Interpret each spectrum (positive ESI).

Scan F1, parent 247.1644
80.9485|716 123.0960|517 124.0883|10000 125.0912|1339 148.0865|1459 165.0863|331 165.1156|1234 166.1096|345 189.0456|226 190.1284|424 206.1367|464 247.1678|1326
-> Ion formula C11H23N2O4+; adduct and structure open. This scan alone may not settle the call. Eluted at 9.7 min.

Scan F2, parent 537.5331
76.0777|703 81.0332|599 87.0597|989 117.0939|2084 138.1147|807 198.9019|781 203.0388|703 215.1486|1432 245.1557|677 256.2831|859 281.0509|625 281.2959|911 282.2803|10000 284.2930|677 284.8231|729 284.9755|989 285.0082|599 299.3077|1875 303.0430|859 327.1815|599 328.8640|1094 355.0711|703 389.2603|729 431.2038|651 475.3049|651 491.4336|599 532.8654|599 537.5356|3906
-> Ion formula probably C34H69N2O2+. This scan alone may not settle the call. Eluted at 8.8 min.
Candidates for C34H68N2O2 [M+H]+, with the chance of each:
N-[2-(hexadecanoylamino)ethyl]hexadecanamide, CCCCCCCCCCCCCCCC(=O)NCCNC(=O)CCCCCCCCCCCCCCC, p=0.24
2-hexyl-N-[2-(2-hexyldecanoylamino)ethyl]decanamide, CCCCCCCCC(CCCCCC)C(=O)NCCNC(=O)C(CCCCCC)CCCCCCCC, p=0.03
other, p=0.73

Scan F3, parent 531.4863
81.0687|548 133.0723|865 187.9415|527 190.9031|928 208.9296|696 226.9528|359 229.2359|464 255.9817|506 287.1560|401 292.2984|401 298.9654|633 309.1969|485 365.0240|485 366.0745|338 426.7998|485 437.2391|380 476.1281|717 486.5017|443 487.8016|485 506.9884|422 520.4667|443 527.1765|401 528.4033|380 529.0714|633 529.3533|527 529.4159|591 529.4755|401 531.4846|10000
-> Ion formula probably C32H64N2NaO2+. Another ion of the same compound would help confirm this. Eluted at 9.7 min.

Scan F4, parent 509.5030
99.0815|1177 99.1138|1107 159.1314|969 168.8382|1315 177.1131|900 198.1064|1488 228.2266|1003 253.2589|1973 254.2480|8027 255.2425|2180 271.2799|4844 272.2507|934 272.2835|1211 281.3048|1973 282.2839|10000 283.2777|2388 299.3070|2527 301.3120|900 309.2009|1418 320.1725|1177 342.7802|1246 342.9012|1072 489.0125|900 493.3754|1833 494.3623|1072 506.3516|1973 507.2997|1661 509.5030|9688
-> Ion formula probably C32H65N2O2+. This scan alone may not settle the call. Some main peaks are unassigned, so the spectrum may be mixed. Eluted at 9.7 min.

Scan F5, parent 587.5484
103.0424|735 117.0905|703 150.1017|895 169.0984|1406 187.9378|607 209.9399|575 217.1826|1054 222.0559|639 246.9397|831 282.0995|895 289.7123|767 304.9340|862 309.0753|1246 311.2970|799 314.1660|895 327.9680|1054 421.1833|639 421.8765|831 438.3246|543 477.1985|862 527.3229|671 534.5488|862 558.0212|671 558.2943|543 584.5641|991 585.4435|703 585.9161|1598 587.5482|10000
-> Ion formula probably C36H72N2NaO2+. Another ion of the same compound would help confirm this. Eluted at 8.9 min.

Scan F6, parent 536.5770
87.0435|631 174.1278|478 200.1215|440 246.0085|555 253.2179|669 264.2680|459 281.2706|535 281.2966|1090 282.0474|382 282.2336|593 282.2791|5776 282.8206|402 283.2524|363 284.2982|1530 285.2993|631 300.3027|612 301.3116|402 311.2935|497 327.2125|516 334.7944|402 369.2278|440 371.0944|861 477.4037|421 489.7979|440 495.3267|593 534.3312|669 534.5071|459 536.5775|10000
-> Ion formula probably C36H74NO+. This scan alone may not settle the call. Eluted at 9.6 min.

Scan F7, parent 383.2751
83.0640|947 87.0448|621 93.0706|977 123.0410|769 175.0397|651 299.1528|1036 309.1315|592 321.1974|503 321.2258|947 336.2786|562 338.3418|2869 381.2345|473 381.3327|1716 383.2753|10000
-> Fragments with one fitting formula: 93.0706 C7H9+, 87.0448 C4H7O2+. Eluted at 9.5 min.

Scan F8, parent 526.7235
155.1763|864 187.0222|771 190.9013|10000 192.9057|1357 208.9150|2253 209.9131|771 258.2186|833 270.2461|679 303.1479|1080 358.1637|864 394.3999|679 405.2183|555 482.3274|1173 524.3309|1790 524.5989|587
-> Likely inorganic or metal-containing ion. This scan alone may not settle the call. Eluted at 9.3 min.

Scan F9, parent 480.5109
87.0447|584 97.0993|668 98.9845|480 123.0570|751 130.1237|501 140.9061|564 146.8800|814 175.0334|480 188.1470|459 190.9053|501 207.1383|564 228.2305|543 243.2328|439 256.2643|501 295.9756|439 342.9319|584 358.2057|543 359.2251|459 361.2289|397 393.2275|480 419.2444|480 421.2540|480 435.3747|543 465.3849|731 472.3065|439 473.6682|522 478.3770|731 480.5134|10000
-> Ion formula probably C32H66NO+. This scan alone may not settle the call. Eluted at 9.5 min.

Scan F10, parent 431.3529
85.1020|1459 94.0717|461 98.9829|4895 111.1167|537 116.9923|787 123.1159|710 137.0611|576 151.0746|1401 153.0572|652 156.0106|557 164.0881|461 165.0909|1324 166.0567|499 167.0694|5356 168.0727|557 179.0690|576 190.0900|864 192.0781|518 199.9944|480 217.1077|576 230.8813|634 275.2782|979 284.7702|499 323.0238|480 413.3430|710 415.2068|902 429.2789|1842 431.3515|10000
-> Neutral losses: H2O to 413.3430. Peaks explained: 413.3430 C28H45O2+, 167.0694 C9H11O3+, 165.0909 C10H13O2+, 151.0746 C9H11O2+, 123.1159 C9H15+, 85.1020 C6H13+. Ion formula probably C28H47O3+. Eluted at 9.2 min.

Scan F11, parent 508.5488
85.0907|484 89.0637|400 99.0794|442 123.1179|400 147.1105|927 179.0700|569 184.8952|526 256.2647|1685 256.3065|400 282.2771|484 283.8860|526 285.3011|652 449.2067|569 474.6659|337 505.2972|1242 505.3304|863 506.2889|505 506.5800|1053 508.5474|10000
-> Ion formula probably C34H70NO+. This scan alone may not settle the call. Eluted at 8.7 min.

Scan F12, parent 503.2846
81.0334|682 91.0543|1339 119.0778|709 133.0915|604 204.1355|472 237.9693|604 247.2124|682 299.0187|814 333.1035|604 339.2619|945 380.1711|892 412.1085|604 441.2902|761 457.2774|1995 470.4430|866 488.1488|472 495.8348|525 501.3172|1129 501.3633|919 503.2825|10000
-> Neutral losses: CH2O2 to 457.2774. Fragments with one fitting formula: 91.0543 C7H7+. Commonly read as 91.0543 (benzyl or tropylium), though other structures fit. Eluted at 8.8 min.

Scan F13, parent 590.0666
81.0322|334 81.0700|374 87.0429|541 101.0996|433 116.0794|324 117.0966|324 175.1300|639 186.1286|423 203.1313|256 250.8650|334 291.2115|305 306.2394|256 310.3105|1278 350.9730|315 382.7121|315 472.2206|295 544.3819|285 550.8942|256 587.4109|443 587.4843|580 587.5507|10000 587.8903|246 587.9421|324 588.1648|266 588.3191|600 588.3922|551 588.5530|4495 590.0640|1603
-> Likely inorganic or metal-containing ion. Eluted at 9.1 min.

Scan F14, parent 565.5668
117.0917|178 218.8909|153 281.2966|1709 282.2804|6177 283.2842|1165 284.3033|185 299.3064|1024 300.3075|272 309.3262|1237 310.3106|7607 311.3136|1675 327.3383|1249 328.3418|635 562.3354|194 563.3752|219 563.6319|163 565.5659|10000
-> [M+H]+ of C36H72N2O2; probably N-[2-(hexadecanoylamino)ethyl]octadecanamide, CCCCCCCCCCCCCCCCCC(=O)NCCNC(=O)CCCCCCCCCCCCCCC or a near isomer. Class: Fatty Acyls. This scan alone may not settle the call. Eluted at 8.9 min.
Candidates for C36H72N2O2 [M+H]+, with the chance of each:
N-[2-(hexadecanoylamino)ethyl]octadecanamide, CCCCCCCCCCCCCCCCCC(=O)NCCNC(=O)CCCCCCCCCCCCCCC, p=0.74
other, p=0.26

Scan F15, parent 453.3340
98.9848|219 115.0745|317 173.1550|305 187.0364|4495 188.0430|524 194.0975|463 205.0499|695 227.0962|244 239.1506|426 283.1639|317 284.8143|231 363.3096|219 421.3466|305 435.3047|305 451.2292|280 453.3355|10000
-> Ion formula C30H45O3+; adduct and structure open. This scan alone may not settle the call. Eluted at 9.2 min.

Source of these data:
Acquired on: maXis
Study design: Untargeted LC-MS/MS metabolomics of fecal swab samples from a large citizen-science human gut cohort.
Run type: blank
Dataset: AmericanGut3K dataset
Tags: Fecal
